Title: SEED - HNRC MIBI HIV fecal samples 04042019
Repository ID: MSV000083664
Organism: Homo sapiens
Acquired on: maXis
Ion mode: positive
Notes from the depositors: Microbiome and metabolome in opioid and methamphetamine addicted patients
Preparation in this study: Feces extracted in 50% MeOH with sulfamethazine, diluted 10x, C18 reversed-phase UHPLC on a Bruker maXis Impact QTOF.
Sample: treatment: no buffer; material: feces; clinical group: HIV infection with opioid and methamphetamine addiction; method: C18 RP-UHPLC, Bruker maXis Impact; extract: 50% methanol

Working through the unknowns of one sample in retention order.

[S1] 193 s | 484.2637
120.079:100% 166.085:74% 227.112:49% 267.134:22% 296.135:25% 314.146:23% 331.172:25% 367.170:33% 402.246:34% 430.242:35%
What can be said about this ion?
Candidate ion formulas, none certain: C21H43NO9P+ (96% of fragment height). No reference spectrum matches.

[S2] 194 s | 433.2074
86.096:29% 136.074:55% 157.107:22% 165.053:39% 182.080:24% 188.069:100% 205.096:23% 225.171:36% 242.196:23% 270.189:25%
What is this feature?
[M+H]+ of C21H28N4O6; a weak lead is CC(C)CC(N)C(=O)NC(CC(=O)O)C(=O)NC(Cc1c[nH]c2ccccc12)C(=O)O or something close to it.
Ranked candidates for C21H28N4O6 [M+H]+: CC(C)CC(N)C(=O)NC(CC(=O)O)C(=O)NC(Cc1c[nH]c2ccccc12)C(=O)O: 0.12; CCC(C)C(N)C(=O)NC(CC(=O)O)C(=O)NC(Cc1c[nH]c2ccccc12)C(=O)O: 0.07; other: 0.81
Fragment ions: 86.096 C5H12N+; 136.074 C8H10NO+; 157.107 C6H13N4O+; 165.053 C9H9O3+; 182.080 C9H12NO3+; 188.069 C11H10NO2+; 205.096 C11H13N2O2+

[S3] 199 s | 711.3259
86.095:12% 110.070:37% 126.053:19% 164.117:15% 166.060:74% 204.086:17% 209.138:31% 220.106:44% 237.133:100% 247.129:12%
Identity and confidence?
Fragments with one fitting formula: 86.095 C5H12N+. Formula: undetermined. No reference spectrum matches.
